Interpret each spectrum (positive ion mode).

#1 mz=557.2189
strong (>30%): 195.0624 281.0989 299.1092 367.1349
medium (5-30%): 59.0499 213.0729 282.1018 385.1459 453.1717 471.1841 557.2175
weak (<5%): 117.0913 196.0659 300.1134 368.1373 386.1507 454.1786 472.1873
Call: [M+Na]+ of C24H38O13, probably CC(O)CC(=O)OC(C)CC(=O)OC(C)CC(=O)OC(C)CC(=O)OC(C)CC(=O)OC(C)CC(=O)O. Likely class: Carboxylic acids and derivatives. Estimated probability 0.79. It comes off at 514 s.
Assigned peaks: 59.0499 = C3H7O+ | 195.0624 = C8H12NaO4+ | 213.0729 = C8H14NaO5+ | 281.0989 = C12H18NaO6+ | 299.1092 = C12H20NaO7+ | 367.1349 = C16H24NaO8+ | 385.1459 = C16H26NaO9+ | 453.1717 = C20H30NaO10+ | 557.2175 = C24H38NaO13+ (precursor)
Candidates for C24H38O13 [M+Na]+, with the chance of each: CC(O)CC(=O)OC(C)CC(=O)OC(C)CC(=O)OC(C)CC(=O)OC(C)CC(=O)OC(C)CC(=O)O: 79% | something else: 21%

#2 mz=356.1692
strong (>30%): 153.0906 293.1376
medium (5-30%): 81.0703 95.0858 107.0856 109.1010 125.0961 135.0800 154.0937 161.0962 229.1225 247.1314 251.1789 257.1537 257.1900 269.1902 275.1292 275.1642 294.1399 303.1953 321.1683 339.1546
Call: Ion C17H26NO7+, likely [M+NH4]+ of C17H22O7; structure open. Estimated probability 0.84. It comes off at 506 s.
Assigned peaks: 81.0703 = C6H9+ | 95.0858 = C7H11+ | 107.0856 = C8H11+ | 109.1010 = C8H13+ | 125.0961 = C8H13O+ | 135.0800 = C9H11O+ | 153.0906 = C9H13O2+ | 161.0962 = C11H13O+ | 229.1225 = C15H17O2+ | 275.1292 = C16H19O4+ | 293.1376 = C16H21O5+

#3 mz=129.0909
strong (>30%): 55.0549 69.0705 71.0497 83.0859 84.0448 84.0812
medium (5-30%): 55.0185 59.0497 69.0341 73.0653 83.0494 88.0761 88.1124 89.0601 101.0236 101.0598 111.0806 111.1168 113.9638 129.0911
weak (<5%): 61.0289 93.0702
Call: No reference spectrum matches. No formula scored well. Mass differences fit H2O to 111.0806, CH2O2 to 83.0859, C2H4O2 to 69.0705. Small ions: 111.0806 C7H11O+, 101.0598 C5H9O2+, 89.0601 C4H9O2+, 88.0761 C4H10NO+, 84.0812 C5H10N+, 84.0448 C4H6NO+, 83.0859 C6H11+, 83.0494 C5H7O+, 73.0653 C4H9O+, 71.0497 C4H7O+, 69.0705 C5H9+, 69.0341 C4H5O+, 59.0497 C3H7O+, 55.0549 C4H7+, 55.0185 C3H3O+. Possible markers: 89.0601 (polyethylene glycol unit), 84.0812 (lysine or pipecolate immonium), 84.0448 (glutamate or glutamine fragment). It comes off at 511 s.

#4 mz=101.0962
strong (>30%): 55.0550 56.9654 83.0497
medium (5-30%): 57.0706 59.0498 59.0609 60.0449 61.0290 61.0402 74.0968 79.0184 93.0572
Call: Best ion formula, uncertain: C6H13O+. This scan alone may not settle the call. It comes off at 511 s.

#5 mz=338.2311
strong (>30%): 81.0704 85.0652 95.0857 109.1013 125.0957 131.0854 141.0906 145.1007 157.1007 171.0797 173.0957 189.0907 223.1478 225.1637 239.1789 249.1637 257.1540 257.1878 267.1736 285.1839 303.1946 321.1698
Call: Ion C19H32NO4+, likely [M+NH4]+ of C19H28O4; structure open. Estimated probability 0.76. It comes off at 513 s.
Assigned peaks: 81.0704 = C6H9+ | 85.0652 = C5H9O+ | 95.0857 = C7H11+ | 109.1013 = C8H13+ | 125.0957 = C8H13O+ | 131.0854 = C10H11+ | 141.0906 = C8H13O2+ | 145.1007 = C11H13+ | 157.1007 = C12H13+ | 171.0797 = C12H11O+ | 173.0957 = C12H13O+ | 223.1478 = C17H19+ | 225.1637 = C17H21+ | 239.1789 = C18H23+ | 249.1637 = C19H21+ | 257.1540 = C17H21O2+ | 267.1736 = C19H23O+ | 285.1839 = C19H25O2+ | 303.1946 = C19H27O3+

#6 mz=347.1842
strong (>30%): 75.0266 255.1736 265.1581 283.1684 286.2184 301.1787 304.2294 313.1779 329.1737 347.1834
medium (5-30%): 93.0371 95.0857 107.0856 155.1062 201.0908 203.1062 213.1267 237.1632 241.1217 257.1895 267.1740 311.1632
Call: Best ion formula, uncertain: C20H27O5+. Estimated probability 0.90. It comes off at 510 s.
Assigned peaks: 95.0857 = C7H11+ | 107.0856 = C8H11+ | 155.1062 = C9H15O2+ | 201.0908 = C13H13O2+ | 203.1062 = C13H15O2+ | 213.1267 = C15H17O+ | 237.1632 = C18H21+ | 241.1217 = C16H17O2+ | 255.1736 = C18H23O+ | 257.1895 = C18H25O+ | 265.1581 = C19H21O+ | 267.1740 = C19H23O+ | 283.1684 = C19H23O2+ | 301.1787 = C19H25O3+ | 311.1632 = C20H23O3+ | 329.1737 = C20H25O4+ | 347.1834 = C20H27O5+ (precursor)

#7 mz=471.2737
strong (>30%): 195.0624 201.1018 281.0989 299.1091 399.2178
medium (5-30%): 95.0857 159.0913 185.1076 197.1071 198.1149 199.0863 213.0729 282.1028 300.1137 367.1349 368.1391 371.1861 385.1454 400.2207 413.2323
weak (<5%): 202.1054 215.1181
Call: Best ion formula, uncertain: C29H35N4O2+. It comes off at 510 s.

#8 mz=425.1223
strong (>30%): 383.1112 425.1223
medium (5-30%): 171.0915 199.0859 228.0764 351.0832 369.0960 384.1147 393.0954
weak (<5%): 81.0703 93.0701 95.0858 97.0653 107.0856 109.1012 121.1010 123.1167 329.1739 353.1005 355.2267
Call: Ion C23H21O8+, likely [M+H]+ of C23H20O8; structure open. Likely class: Coumarins and derivatives. Estimated probability 0.89. It comes off at 518 s.
Assigned peaks: 95.0858 = C7H11+ | 353.1005 = C20H17O6+ | 369.0960 = C20H17O7+ | 383.1112 = C21H19O7+ | 393.0954 = C22H17O7+ | 425.1223 = C23H21O8+ (precursor)
Candidates for C23H20O8 [M+H]+, with the chance of each: demethylkotanin, COc1cc(C)c2c(OC)cc(=O)oc2c1-c1c(O)cc(C)c2c(OC)cc(=O)oc12: 12% | Isokotanin B, COc1cc2oc(=O)cc(OC)c2c(C)c1-c1c(O)cc2oc(=O)cc(OC)c2c1C: 3% | something else: 85%

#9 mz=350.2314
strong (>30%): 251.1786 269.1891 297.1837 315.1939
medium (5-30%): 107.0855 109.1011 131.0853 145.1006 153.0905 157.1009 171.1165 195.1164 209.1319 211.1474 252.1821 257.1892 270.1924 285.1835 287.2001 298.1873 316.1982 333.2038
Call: [M+NH4]+ of C20H28O4; a weak lead is CC(C)(O)c1ccc2c(c1)C(O)CC1C(C)(C(=O)O)CCCC21C or something close to it. Estimated probability 0.55. It comes off at 506 s.
Assigned peaks: 107.0855 = C8H11+ | 109.1011 = C8H13+ | 131.0853 = C10H11+ | 145.1006 = C11H13+ | 153.0905 = C9H13O2+ | 157.1009 = C12H13+ | 171.1165 = C13H15+ | 251.1786 = C19H23+ | 257.1892 = C18H25O+ | 269.1891 = C19H25O+ | 287.2001 = C19H27O2+ | 297.1837 = C20H25O2+
Candidates for C20H28O4 [M+NH4]+, with the chance of each: CC(C)(O)c1ccc2c(c1)C(O)CC1C(C)(C(=O)O)CCCC21C: 19% | CC(CO)c1ccc2c(c1)C(O)CC1C(C)(C(=O)O)CCCC21C: 5% | 1beta,7beta-Dihydroxydehydroabietic acid, CC(C)c1ccc2c(c1)C(O)CC1C(C)(C(=O)O)CCC(O)C21C: 3% | something else: 73%

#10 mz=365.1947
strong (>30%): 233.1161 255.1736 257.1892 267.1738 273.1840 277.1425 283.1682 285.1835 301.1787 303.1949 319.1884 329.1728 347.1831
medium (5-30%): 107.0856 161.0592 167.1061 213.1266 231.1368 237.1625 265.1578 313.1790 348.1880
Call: Ion C20H29O6+, likely [M+H]+ of C20H28O6; structure open. Estimated probability 0.90. It comes off at 510 s.
Assigned peaks: 107.0856 = C8H11+ | 161.0592 = C10H9O2+ | 167.1061 = C10H15O2+ | 213.1266 = C15H17O+ | 255.1736 = C18H23O+ | 257.1892 = C18H25O+ | 265.1578 = C19H21O+ | 267.1738 = C19H23O+ | 273.1840 = C18H25O2+ | 277.1425 = C16H21O4+ | 283.1682 = C19H23O2+ | 301.1787 = C19H25O3+ | 303.1949 = C19H27O3+

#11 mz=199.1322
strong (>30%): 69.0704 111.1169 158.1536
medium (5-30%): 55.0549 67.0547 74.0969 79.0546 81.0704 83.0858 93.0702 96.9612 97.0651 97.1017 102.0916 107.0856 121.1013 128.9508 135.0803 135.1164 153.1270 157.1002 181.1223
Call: The ion is C11H19O3+. Estimated probability 0.99. It comes off at 524 s.
Assigned peaks: 55.0549 = C4H7+ | 67.0547 = C5H7+ | 69.0704 = C5H9+ | 79.0546 = C6H7+ | 81.0704 = C6H9+ | 83.0858 = C6H11+ | 93.0702 = C7H9+ | 97.0651 = C6H9O+ | 97.1017 = C7H13+ | 107.0856 = C8H11+ | 111.1169 = C8H15+ | 121.1013 = C9H13+ | 135.0803 = C9H11O+ | 135.1164 = C10H15+ | 153.1270 = C10H17O+ | 181.1223 = C11H17O2+

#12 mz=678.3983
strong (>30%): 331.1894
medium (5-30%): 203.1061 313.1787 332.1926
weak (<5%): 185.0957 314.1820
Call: Likely 15-Hydroxy-7-oxodehydroabietic acid, CC(C)(O)c1ccc2c(c1)C(=O)CC1C(C)(C(=O)O)CCCC21C or a close isomer (C20H26O4, [2M+NH4]+). Likely class: Prenol lipids. This ion alone may not settle the call. Estimated probability 0.71. It comes off at 518 s.
Assigned peaks: 203.1061 = C13H15O2+ | 313.1787 = C20H25O3+ | 331.1894 = C20H27O4+

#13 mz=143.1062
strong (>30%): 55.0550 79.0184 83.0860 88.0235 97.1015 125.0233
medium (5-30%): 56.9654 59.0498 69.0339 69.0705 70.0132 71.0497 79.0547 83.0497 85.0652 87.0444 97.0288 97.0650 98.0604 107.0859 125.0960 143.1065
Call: Ion C8H15O2+, likely [M+H]+ of C8H14O2; structure open. It comes off at 524 s.

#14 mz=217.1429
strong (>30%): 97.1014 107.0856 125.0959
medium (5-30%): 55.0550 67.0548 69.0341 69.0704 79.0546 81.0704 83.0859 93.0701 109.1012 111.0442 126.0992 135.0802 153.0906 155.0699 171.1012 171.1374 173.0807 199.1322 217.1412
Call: Tentatively azelaic acid monoethyl ester, CCOC(=O)CCCCCCCC(=O)O (C11H20O4, [M+H]+). Estimated probability 0.54. It comes off at 523 s.
Assigned peaks: 55.0550 = C4H7+ | 67.0548 = C5H7+ | 69.0341 = C4H5O+ | 69.0704 = C5H9+ | 79.0546 = C6H7+ | 81.0704 = C6H9+ | 83.0859 = C6H11+ | 93.0701 = C7H9+ | 97.1014 = C7H13+ | 107.0856 = C8H11+ | 109.1012 = C8H13+ | 111.0442 = C6H7O2+ | 125.0959 = C8H13O+ | 135.0802 = C9H11O+ | 153.0906 = C9H13O2+ | 155.0699 = C8H11O3+ | 171.1012 = C9H15O3+ | 171.1374 = C10H19O2+ | 173.0807 = C8H13O4+ | 199.1322 = C11H19O3+ | 217.1412 = C11H21O4+ (precursor)
Candidates for C11H20O4 [M+H]+, with the chance of each: azelaic acid monoethyl ester, CCOC(=O)CCCCCCCC(=O)O: 54% | Undecanedioic acid, O=C(O)CCCCCCCCCC(=O)O: 3% | something else: 43%

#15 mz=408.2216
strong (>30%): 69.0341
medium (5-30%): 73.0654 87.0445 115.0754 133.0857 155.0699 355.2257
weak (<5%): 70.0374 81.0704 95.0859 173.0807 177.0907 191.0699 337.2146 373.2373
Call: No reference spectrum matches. Ranked ion formulas (unconfirmed): C18H34NO9+ 0.82. Top candidate: [M+NH4]+ of C18H30O9. Under C18H34NO9+: peaks explained: 155.0699 C8H11O3+, 133.0857 C6H13O3+, 115.0754 C6H11O2+, 87.0445 C4H7O2+, 73.0654 C4H9O+, 69.0341 C4H5O+. It comes off at 519 s.

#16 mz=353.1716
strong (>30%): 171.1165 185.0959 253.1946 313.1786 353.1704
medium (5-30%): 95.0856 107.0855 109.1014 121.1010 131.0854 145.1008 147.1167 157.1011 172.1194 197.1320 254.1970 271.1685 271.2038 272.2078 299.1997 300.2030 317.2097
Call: Best ion formula, uncertain: C20H26NaO4+. This scan alone may not settle the call. Estimated probability 0.70. It comes off at 519 s.
Assigned peaks: 95.0856 = C7H11+ | 107.0855 = C8H11+ | 109.1014 = C8H13+ | 121.1010 = C9H13+ | 131.0854 = C10H11+ | 145.1008 = C11H13+ | 147.1167 = C11H15+ | 157.1011 = C12H13+ | 171.1165 = C13H15+ | 185.0959 = C13H13O+ | 197.1320 = C15H17+ | 271.1685 = C18H23O2+ | 353.1704 = C20H26NaO4+ (precursor)

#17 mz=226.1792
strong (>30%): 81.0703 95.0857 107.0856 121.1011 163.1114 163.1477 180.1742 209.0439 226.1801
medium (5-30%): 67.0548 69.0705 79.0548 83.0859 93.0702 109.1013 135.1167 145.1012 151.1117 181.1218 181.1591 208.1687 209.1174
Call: The ion is C13H24NO2+. Estimated probability 0.92. It comes off at 509 s.
Assigned peaks: 67.0548 = C5H7+ | 69.0705 = C5H9+ | 79.0548 = C6H7+ | 81.0703 = C6H9+ | 83.0859 = C6H11+ | 93.0702 = C7H9+ | 95.0857 = C7H11+ | 107.0856 = C8H11+ | 109.1013 = C8H13+ | 121.1011 = C9H13+ | 135.1167 = C10H15+ | 145.1012 = C11H13+ | 151.1117 = C10H15O+ | 163.1114 = C11H15O+ | 163.1477 = C12H19+ | 180.1742 = C12H22N+ | 181.1218 = C11H17O2+ | 181.1591 = C12H21O+ | 208.1687 = C13H22NO+ | 226.1801 = C13H24NO2+ (precursor)

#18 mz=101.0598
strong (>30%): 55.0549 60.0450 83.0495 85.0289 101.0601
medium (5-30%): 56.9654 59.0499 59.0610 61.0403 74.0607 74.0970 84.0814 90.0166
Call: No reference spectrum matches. No formula scored well. Mass differences fit H2O to 83.0495, C2H2O to 59.0499, CH2O2 to 55.0549. Small ions: 85.0289 C4H5O2+, 83.0495 C5H7O+, 60.0450 C2H6NO+, 59.0610 C2H7N2+, 59.0499 C3H7O+, 55.0549 C4H7+. It comes off at 523 s.

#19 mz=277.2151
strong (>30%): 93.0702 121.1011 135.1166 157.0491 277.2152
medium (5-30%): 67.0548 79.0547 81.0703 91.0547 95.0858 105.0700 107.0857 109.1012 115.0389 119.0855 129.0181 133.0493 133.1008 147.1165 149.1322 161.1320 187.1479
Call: Best ion formula, uncertain: C18H29O2+. Estimated probability 0.80. It comes off at 520 s.
Assigned peaks: 67.0548 = C5H7+ | 79.0547 = C6H7+ | 81.0703 = C6H9+ | 91.0547 = C7H7+ | 93.0702 = C7H9+ | 95.0858 = C7H11+ | 105.0700 = C8H9+ | 107.0857 = C8H11+ | 109.1012 = C8H13+ | 119.0855 = C9H11+ | 121.1011 = C9H13+ | 133.1008 = C10H13+ | 135.1166 = C10H15+ | 147.1165 = C11H15+ | 149.1322 = C11H17+ | 161.1320 = C12H17+ | 187.1479 = C14H19+ | 277.2152 = C18H29O2+ (precursor)

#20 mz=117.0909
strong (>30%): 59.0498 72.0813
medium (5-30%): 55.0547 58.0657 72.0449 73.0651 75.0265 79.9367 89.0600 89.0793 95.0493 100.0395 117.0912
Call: Best ion formula, uncertain: C6H13O2+. Some main peaks are unassigned, so the spectrum may be mixed. It comes off at 520 s.

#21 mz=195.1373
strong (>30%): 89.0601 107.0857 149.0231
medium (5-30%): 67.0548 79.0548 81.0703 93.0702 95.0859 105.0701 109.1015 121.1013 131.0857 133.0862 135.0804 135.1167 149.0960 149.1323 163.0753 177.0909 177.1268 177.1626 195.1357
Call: The ion is C12H19O2+. Estimated probability 1.00. It comes off at 505 s.
Assigned peaks: 67.0548 = C5H7+ | 79.0548 = C6H7+ | 81.0703 = C6H9+ | 93.0702 = C7H9+ | 95.0859 = C7H11+ | 105.0701 = C8H9+ | 107.0857 = C8H11+ | 109.1015 = C8H13+ | 121.1013 = C9H13+ | 131.0857 = C10H11+ | 135.0804 = C9H11O+ | 135.1167 = C10H15+ | 149.0960 = C10H13O+ | 149.1323 = C11H17+ | 177.1268 = C12H17O+

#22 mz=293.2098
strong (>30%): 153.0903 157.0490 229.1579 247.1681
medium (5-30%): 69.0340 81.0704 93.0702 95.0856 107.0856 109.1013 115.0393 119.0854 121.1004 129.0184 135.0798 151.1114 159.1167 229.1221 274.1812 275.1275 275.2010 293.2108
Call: Best ion formula, uncertain: C18H29O3+. This scan alone may not settle the call. Estimated probability 0.80. It comes off at 516 s.
Assigned peaks: 69.0340 = C4H5O+ | 81.0704 = C6H9+ | 93.0702 = C7H9+ | 95.0856 = C7H11+ | 107.0856 = C8H11+ | 109.1013 = C8H13+ | 115.0393 = C5H7O3+ | 119.0854 = C9H11+ | 121.1004 = C9H13+ | 135.0798 = C9H11O+ | 151.1114 = C10H15O+ | 153.0903 = C9H13O2+ | 159.1167 = C12H15+ | 229.1579 = C16H21O+ | 247.1681 = C16H23O2+ | 275.2010 = C18H27O2+ | 293.2108 = C18H29O3+ (precursor)

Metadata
Listed for the study as a whole: Bacteria, Fungi
Mass spectrometer: Q Exactive Plus
Material: building material coupon swab
Setting: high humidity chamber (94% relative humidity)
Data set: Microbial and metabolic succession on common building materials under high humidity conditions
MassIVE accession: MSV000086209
